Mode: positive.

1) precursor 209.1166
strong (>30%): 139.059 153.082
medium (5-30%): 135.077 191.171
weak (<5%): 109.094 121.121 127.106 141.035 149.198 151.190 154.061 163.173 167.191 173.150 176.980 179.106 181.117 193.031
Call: The ion is C12H17O3+. A better scan would help confirm this. Much of the strong signal is not assigned to this ion. RT 11.5 min.

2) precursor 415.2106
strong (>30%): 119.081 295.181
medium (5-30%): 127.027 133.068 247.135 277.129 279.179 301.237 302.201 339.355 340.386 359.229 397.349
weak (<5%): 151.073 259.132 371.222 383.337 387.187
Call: Tentative composition C24H31O6+. A better scan would help confirm this. Much of the strong signal is not assigned to this ion. RT 11.5 min.

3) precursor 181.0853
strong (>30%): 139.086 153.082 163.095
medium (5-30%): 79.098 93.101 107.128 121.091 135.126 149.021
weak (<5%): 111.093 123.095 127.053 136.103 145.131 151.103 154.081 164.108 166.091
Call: Tentative composition C10H13O3+. A better scan would help confirm this. Much of the strong signal is not assigned to this ion. RT 11.5 min.

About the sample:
Source: Homo sapiens
Instrument: LTQ Orbitrap Velos (Thermo Scientific)
Study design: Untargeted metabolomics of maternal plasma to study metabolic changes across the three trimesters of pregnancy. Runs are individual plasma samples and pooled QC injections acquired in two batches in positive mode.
This injection: material: maternal plasma
Project: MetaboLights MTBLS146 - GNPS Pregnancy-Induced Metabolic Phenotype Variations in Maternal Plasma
